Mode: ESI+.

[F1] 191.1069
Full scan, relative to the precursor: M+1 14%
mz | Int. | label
95.0854 | 11 | C7H11+ (loss of C5H4O2)
107.0857 | 7 | C8H11+ (loss of C4H4O2)
109.1014 | 9 | C8H13+ (loss of C4H2O2)
111.0442 | 17 | C6H7O2+ (loss of C6H8)
121.0651 | 12 | C8H9O+ (loss of C4H6O)
121.1016 | 12 | C9H13+ (loss of C3H2O2)
135.0806 | 107 | C9H11O+ (loss of C3H4O)
135.1167 | 21 | C10H15+ (loss of C2O2)
145.1016 | 32 | C11H13+ (loss of CH2O2)
147.0806 | 11 | C10H11O+ (loss of C2H4O)
149.0236 | 141 | 
149.0960 | 11 | C10H13O+ (loss of C2H2O)
158.0729 | 7 | 
163.1120 | 90 | C11H15O+ (loss of CO)
173.0964 | 83 | C12H13O+ (loss of H2O)
176.0834 | 43 | C11H12O2+•
191.1069 | 999 | C12H15O2+ precursor
Interpretation: Ion C12H15O2+, likely [M+H]+ of C12H14O2; structure open. Confidence 0.81. RT 401 s. Collision energy 30.

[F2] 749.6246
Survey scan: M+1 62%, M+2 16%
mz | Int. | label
81.0700 | 322 | C6H9+
93.0700 | 76 | C7H9+
95.0857 | 275 | C7H11+
107.0857 | 118 | C8H11+
109.1013 | 230 | C8H13+
119.0857 | 69 | C9H11+
121.1014 | 164 | C9H13+
123.1170 | 134 | C9H15+
133.1012 | 72 | C10H13+
135.1170 | 116 | C10H15+
137.1329 | 80 | C10H17+
147.1171 | 99 | C11H15+
149.1328 | 140 | C11H17+
151.0756 | 999 | C9H11O2+
159.1170 | 66 | C12H15+
161.1325 | 92 | C12H17+
163.1482 | 94 | C12H19+
165.0913 | 75 | C10H13O2+
173.1327 | 74 | C13H17+
175.1487 | 74 | C13H19+
177.1640 | 70 | C13H21+
187.1484 | 73 | C14H19+
189.1642 | 64 | C14H21+
191.1069 | 418 | C12H15O2+
203.1797 | 75 | C15H23+
205.1226 | 170 | C13H17O2+
219.1379 | 63 | C14H19O2+
749.6237 | 796 | C53H81O2+ precursor
Interpretation: Ion formula probably C53H81O2+. Confidence 0.76. RT 402 s. Collision energy 30.
Structure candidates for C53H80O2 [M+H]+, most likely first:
- Plastoquinone, CC(C)=CCCC(C)=CCCC(C)=CCCC(C)=CCCC(C)=CCCC(C)=CCCC(C)=CCCC(C)=CCCC(C)=CCC1=CC(=O)C(C)=C(C)C1=O (0.23)
- CC(C)=CCCC(C)=CCCC(C)=CCCC(C)=CCCC(C)=CCCC=C(C)CCC(C)=CCCC(C)=CCCC(C)=CCC1=CC(=O)C(C)=C(C)C1=O (0.04)
- other (0.73)

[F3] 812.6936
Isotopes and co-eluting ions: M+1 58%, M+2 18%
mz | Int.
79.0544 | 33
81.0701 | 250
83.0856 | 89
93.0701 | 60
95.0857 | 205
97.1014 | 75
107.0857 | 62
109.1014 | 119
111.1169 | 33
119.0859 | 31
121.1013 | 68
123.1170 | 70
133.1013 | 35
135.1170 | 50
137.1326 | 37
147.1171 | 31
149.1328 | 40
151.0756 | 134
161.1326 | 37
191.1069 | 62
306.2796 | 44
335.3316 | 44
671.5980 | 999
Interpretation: Low-mass fragments fit 151.0756 C9H11O2+, 135.1170 C10H15+, 123.1170 C9H15+, 121.1013 C9H13+, 109.1014 C8H13+, 107.0857 C8H11+, 97.1014 C7H13+, 95.0857 C7H11+, 93.0701 C7H9+, 83.0856 C6H11+, 81.0701 C6H9+. No formula scored well. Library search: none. RT 403 s. Collision energy 30.

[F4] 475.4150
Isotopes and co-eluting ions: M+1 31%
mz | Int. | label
71.0857 | 37 | 
85.1013 | 30 | 
107.0491 | 999 | C7H7O+
121.0649 | 40 | C8H9O+
149.0598 | 517 | C9H9O2+
163.1118 | 130 | C11H15O+
167.0704 | 70 | C9H11O3+
Interpretation: Likely octadecyl 3-(3-tert-butyl-4-hydroxyphenyl)propanoate, CCCCCCCCCCCCCCCCCCOC(=O)CCc1ccc(O)c(C(C)(C)C)c1 or a close isomer (C31H54O3, [M+H]+). Confidence 0.71. RT 404 s. Collision energy 30.
Structure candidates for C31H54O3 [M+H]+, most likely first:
- octadecyl 3-(3-tert-butyl-4-hydroxyphenyl)propanoate, CCCCCCCCCCCCCCCCCCOC(=O)CCc1ccc(O)c(C(C)(C)C)c1 (0.71)
- tetradecyl 3-(3,5-ditert-butyl-4-hydroxyphenyl)propanoate, CCCCCCCCCCCCCCOC(=O)CCc1cc(C(C)(C)C)c(O)c(C(C)(C)C)c1 (0.04)
- other (0.25)

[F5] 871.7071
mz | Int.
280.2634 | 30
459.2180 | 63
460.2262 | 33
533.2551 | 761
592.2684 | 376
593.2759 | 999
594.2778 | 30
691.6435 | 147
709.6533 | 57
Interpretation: Ion formula probably C50H96NO10+. The selected precursor is its M+1 isotope peak. The spectrum may be mixed. RT 404 s. Collision energy 30.

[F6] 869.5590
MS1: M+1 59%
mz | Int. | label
459.2185 | 105 | 
460.2255 | 52 | 
461.2339 | 47 | 
519.2391 | 35 | 
533.2552 | 922 | C33H33N4O3+
592.2686 | 329 | C35H36N4O5+•
593.2762 | 999 | C35H37N4O5+
869.5485 | 936 | C55H73N4O5+ precursor
Interpretation: Ion formula probably C55H73N4O5+. Confidence 0.51. RT 405 s. Collision energy 30.
Structure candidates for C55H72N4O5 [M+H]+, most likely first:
- C=Cc1c(C)c2cc3nc(c4c5[nH]c(cc6nc(cc1[nH]2)C(C)=C6CC)c(C)c5C(=O)C4C(=O)OC)C(CCC(=O)OCC=C(C)CCC=C(C)CCCC(C)CCCC(C)C)C3C (in silico) (0.13)
- other (0.87)

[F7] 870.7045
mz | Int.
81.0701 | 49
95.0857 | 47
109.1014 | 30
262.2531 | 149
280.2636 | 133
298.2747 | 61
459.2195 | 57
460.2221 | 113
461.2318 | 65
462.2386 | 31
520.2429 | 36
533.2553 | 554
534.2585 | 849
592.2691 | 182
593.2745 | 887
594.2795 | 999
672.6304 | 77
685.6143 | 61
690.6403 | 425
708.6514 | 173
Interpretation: Ion formula probably C50H96NO10+. Some main peaks are unassigned, so the spectrum may be mixed. The spectrum may be mixed. RT 405 s. Collision energy 30.

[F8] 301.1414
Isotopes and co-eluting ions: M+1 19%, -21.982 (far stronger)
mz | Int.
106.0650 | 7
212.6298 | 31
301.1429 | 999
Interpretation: The ion is C16H22NaO4+. Another ion of the same compound would help confirm this. RT 406 s. Collision energy 30.

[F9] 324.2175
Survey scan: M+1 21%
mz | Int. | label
149.0236 | 999 | C8H5O3+ (loss of C10H25NO)
205.0869 | 183 | 
217.9985 | 34 | 
Interpretation: Ion C18H30NO4+, likely [M+NH4]+ of C18H26O4; structure open. Class: Benzene and substituted derivatives. Confidence 0.98. RT 408 s. Collision energy 30.
Structure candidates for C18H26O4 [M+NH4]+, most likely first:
- 1-O-butyl 2-O-hexyl benzene-1,2-dicarboxylate, CCCCCCOC(=O)c1ccccc1C(=O)OCCCC (0.18)
- other (0.82)

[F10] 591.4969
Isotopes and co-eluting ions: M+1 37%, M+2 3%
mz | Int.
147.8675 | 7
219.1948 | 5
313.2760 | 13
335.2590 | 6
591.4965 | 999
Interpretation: The ion is C35H68NaO5+. A better scan would help confirm this. RT 408 s. Collision energy 30.

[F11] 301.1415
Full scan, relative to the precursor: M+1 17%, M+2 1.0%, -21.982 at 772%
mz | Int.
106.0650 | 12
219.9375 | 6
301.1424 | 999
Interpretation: Ion formula probably C16H22NaO4+. A better scan would help confirm this. RT 409 s. Collision energy 30.

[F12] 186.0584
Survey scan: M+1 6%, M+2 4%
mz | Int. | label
93.0574 | 12 | C6H7N+•
106.0653 | 63 | C7H8N+ (loss of CH4O2S)
168.0478 | 22 | C8H10NOS+ (loss of H2O)
186.0584 | 999 | C8H12NO2S+ precursor
Interpretation: Ion formula probably C8H12NO2S+. This spectrum alone may not be enough to confirm it. Confidence 0.82. RT 410 s. Collision energy 30.

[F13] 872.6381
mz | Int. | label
71.0857 | 74 | C5H11+
81.0700 | 151 | C6H9+
83.0857 | 54 | C6H11+
85.1013 | 59 | C6H13+
95.0857 | 144 | C7H11+
97.1013 | 50 | C7H13+
109.1013 | 76 | C8H13+
123.1171 | 51 | C9H15+
263.2370 | 30 | 
350.2700 | 48 | C21H36NO3+
425.3986 | 38 | 
459.2187 | 33 | 
460.2230 | 58 | 
461.2309 | 33 | 
533.2554 | 323 | 
534.2585 | 503 | C25H43O10P+•
592.2681 | 126 | 
593.2745 | 563 | 
594.2797 | 645 | 
687.6295 | 999 | C45H83O4+ (loss of C3H8NO6P)
Interpretation: Ion formula probably C48H91NO10P+. Confidence 0.88. The spectrum may be mixed. RT 410 s. Collision energy 30.

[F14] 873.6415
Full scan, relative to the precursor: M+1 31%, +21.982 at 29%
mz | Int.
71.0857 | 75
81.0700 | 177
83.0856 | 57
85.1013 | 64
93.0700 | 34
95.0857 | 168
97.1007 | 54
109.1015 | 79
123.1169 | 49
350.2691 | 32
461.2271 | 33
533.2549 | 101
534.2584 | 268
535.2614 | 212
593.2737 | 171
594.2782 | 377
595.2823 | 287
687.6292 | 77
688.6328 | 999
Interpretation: Ion formula probably C48H91NO10P+. The selected precursor is its M+1 isotope peak. RT 411 s. Collision energy 30.

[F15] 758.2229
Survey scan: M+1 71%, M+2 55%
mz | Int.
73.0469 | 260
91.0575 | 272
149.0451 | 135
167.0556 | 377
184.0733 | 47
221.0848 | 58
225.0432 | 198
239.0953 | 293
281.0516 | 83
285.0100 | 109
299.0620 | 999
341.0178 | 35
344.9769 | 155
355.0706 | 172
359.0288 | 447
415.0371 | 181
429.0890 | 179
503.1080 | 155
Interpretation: Likely siloxane background ion. Confidence 0.95. RT 411 s. Collision energy 30.

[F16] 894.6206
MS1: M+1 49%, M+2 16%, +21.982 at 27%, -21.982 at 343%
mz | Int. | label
81.0700 | 42 | C6H9+
95.0856 | 39 | 
110.0214 | 77 | C3H5NNaO2+
120.9663 | 272 | 
207.9984 | 999 | C3H8NNaO6P+
539.2423 | 94 | 
540.2455 | 135 | C25H42NaO9P+•
555.2254 | 31 | 
556.2276 | 69 | C24H40NNaO10P+
687.6298 | 125 | C45H83O4+
709.6112 | 88 | 
807.5892 | 39 | 
894.6169 | 166 | C48H90NNaO10P+ precursor
Interpretation: Ion C48H90NNaO10P+, likely [M+Na]+ of C48H90NO10P; structure open. Confidence 0.82. RT 411 s. Collision energy 30.

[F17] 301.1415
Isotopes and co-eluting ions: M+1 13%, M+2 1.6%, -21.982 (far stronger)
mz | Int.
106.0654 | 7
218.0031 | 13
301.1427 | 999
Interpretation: Ion formula probably C16H22NaO4+. A better scan would help confirm this. RT 411 s. Collision energy 30.

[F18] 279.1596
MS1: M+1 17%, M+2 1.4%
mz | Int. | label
149.0236 | 999 | C8H5O3+ (loss of C8H18O)
Interpretation: Tentatively Dibutyl phthalate, CCCCOC(=O)c1ccccc1C(=O)OCCCC or a related isomer (C16H22O4, [M+H]+). Confidence 0.64. RT 412 s. Collision energy 30.
Structure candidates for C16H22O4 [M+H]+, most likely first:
- Dibutyl phthalate, CCCCOC(=O)c1ccccc1C(=O)OCCCC (0.48)
- Diisobutyl phthalate, CC(C)COC(=O)c1ccccc1C(=O)OCC(C)C (0.07)
- Octyl hydrogen phthalate, CCCCCCCCOC(=O)c1ccccc1C(=O)O (0.05)
- MEHP, CCCCC(CC)COC(=O)c1ccccc1C(=O)O (0.04)
- other (0.36)

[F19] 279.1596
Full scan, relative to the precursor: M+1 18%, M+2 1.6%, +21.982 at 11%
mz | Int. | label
149.0236 | 999 | C8H5O3+ (loss of C8H18O)
Interpretation: Tentatively Dibutyl phthalate, CCCCOC(=O)c1ccccc1C(=O)OCCCC or a related isomer (C16H22O4, [M+H]+). Confidence 0.61. RT 415 s. Collision energy 30.
Structure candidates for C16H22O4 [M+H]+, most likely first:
- Dibutyl phthalate, CCCCOC(=O)c1ccccc1C(=O)OCCCC (0.48)
- Diisobutyl phthalate, CC(C)COC(=O)c1ccccc1C(=O)OCC(C)C (0.07)
- Octyl hydrogen phthalate, CCCCCCCCOC(=O)c1ccccc1C(=O)O (0.05)
- other (0.40)

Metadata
Organism or sample type: Arabidopsis thaliana
Instrument: Thermo Q Exactive HF hybrid Orbitrap
Sample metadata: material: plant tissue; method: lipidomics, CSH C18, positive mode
Title: Arabidopsis Nit1 knockout metabolomics
